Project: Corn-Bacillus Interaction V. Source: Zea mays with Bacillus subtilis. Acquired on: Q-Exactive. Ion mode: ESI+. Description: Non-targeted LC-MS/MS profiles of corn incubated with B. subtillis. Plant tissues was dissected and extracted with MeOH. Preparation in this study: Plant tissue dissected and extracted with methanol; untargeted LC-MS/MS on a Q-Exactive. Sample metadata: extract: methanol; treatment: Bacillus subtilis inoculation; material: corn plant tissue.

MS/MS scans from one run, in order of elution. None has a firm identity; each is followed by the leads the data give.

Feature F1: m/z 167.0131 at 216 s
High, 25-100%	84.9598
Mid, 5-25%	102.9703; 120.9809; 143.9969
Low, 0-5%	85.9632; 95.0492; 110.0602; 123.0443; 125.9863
Reads as inorganic or metal-containing ion.

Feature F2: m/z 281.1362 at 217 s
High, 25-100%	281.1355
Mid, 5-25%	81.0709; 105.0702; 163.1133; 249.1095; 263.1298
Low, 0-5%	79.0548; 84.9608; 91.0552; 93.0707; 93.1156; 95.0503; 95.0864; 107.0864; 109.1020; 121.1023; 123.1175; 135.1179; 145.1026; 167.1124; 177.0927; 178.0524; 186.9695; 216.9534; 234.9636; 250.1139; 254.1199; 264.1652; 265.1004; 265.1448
Neutral losses: CH4O to 249.1095. Tentative composition C13H22NaO5+. This scan alone may not settle the call.

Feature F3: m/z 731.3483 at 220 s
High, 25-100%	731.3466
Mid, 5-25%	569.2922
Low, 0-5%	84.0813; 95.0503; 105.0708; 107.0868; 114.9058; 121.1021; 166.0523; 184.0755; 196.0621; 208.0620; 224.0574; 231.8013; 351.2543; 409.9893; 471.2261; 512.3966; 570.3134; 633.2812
Small ions: 105.0708 C8H9+, 84.0813 C5H10N+.

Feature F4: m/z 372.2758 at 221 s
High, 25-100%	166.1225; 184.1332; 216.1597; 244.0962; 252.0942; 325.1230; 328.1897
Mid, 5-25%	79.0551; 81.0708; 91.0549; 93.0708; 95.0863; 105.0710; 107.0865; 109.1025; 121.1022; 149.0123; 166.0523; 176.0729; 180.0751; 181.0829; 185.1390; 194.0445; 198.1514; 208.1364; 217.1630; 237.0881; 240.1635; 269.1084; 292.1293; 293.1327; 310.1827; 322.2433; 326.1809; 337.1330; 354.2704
Tentative composition C20H38NO5+. Much of the strong signal is not assigned to this ion.

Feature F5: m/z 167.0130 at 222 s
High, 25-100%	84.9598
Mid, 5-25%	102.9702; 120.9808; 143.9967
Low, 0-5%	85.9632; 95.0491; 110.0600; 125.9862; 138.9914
Reads as inorganic or metal-containing ion.

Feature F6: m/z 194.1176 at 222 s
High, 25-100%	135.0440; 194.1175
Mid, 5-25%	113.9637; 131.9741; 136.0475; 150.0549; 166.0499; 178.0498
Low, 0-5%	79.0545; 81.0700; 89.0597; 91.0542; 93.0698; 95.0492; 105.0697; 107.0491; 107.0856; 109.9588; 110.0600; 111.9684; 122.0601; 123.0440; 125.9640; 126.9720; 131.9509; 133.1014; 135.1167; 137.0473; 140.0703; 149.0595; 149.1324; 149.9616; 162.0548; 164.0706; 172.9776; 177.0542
Neutral losses: C3H9N to 135.0440. Likely formula C11H15NO2 ([M+H]+, ion C11H16NO2+).

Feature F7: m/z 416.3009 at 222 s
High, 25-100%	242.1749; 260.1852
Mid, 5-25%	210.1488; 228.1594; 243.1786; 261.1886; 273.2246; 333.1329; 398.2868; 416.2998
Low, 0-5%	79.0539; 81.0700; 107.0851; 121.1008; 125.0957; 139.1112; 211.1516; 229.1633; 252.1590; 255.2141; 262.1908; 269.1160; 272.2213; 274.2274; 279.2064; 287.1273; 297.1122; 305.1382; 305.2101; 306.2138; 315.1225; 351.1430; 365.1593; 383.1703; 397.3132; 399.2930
Formula candidates: C22H42NO6+ 0.89. The first would be C22H41NO6 as [M+H]+.

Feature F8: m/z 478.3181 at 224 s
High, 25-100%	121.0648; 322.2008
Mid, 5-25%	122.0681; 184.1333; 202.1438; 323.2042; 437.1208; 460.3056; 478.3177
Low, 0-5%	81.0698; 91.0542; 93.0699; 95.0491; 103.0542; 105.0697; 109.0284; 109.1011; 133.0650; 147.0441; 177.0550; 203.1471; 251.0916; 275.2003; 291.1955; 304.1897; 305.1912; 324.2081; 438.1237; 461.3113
Tentative composition C27H44NO6+. This scan alone may not settle the call.

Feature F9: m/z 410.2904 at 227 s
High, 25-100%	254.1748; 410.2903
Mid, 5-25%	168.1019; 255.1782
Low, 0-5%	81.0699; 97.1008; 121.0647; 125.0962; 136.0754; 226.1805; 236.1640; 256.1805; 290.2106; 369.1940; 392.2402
Tentative composition C23H40NO5+. This scan alone may not settle the call.

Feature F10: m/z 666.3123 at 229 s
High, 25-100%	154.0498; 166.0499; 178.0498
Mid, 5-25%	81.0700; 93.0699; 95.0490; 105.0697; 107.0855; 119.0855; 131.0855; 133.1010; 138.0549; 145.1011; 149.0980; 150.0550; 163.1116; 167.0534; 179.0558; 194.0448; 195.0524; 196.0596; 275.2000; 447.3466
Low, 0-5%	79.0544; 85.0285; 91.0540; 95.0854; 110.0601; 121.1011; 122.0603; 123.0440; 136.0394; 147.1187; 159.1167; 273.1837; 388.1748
Small ions: 119.0855 C9H11+, 107.0855 C8H11+, 105.0697 C8H9+, 93.0699 C7H9+, 81.0700 C6H9+. Formula candidates: C33H48NO13+ 0.36.

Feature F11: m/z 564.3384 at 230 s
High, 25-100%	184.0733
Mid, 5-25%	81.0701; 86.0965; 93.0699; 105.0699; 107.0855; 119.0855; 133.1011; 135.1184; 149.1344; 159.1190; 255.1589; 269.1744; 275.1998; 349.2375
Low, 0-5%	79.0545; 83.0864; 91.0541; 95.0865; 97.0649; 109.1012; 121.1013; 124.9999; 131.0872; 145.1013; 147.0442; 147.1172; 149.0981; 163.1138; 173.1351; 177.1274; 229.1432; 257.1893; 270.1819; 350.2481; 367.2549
Small ions: 107.0855 C8H11+, 105.0699 C8H9+, 93.0699 C7H9+, 86.0965 C5H12N+, 81.0701 C6H9+.

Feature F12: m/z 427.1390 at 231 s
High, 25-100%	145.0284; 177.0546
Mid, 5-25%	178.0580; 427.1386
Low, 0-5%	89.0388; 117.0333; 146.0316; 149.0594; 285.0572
Tentative composition C23H23O8+.
Structure candidates, most likely first: Diferuloyl glycerol, COc1cc(C=CC(=O)OCC(O)COC(=O)C=Cc2ccc(O)c(OC)c2)ccc1O as [M+H-H2O]+, p=24%; COc1cc(C=CC(=O)C(CC(=O)O)=C(O)C=Cc2ccc(O)c(OC)c2)ccc1O as [M+H]+, p=5%; 1,2-diferuloyl-glycerol, COc1cc(C=CC(=O)OCC(CO)OC(=O)C=Cc2ccc(O)c(OC)c2)ccc1O as [M+H-H2O]+, p=4%; other, p=67%

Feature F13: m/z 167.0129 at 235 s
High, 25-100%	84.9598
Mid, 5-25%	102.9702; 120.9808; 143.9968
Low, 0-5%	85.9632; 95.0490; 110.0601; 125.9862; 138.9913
Reads as inorganic or metal-containing ion.

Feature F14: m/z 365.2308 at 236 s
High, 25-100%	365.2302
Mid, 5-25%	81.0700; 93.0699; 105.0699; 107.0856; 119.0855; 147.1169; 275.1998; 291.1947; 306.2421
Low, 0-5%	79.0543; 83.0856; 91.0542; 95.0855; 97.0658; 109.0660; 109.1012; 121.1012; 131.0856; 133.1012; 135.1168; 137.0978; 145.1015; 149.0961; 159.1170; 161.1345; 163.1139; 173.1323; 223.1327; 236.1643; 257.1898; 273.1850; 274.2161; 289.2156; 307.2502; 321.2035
The ion is C21H33O5+. This scan alone may not settle the call.
Structure candidates for C21H32O5 [M+H]+, most likely first: Tetrahydrocortisone, CC12CCC(O)CC1CCC1C2C(=O)CC2(C)C1CCC2(O)C(=O)CO, p=21%; other, p=79%

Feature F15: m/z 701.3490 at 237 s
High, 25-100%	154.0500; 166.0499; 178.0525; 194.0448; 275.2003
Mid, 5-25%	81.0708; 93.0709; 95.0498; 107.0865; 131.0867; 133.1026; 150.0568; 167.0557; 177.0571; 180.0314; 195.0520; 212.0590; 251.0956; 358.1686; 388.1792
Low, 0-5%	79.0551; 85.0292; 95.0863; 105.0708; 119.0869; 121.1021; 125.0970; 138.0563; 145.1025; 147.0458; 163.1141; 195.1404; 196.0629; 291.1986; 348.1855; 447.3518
Small ions: 154.0500 C7H8NO3+, 107.0865 C8H11+, 95.0498 C6H7O+, 81.0708 C6H9+. Formula candidates: C40H47F2N4O5+ 0.54; C43H46FN4O4+ 0.40. The first would be C40H46F2N4O5 as [M+H]+.

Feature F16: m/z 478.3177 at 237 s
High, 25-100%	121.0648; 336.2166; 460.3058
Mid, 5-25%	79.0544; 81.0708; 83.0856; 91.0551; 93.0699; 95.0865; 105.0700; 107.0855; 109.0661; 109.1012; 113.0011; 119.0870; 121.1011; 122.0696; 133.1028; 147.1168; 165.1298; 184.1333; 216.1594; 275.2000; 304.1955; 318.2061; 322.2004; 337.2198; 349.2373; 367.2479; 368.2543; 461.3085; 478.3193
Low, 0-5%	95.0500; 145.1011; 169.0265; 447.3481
Neutral losses: H2O to 460.3058. Tentative composition C27H44NO6+. This scan alone may not settle the call.
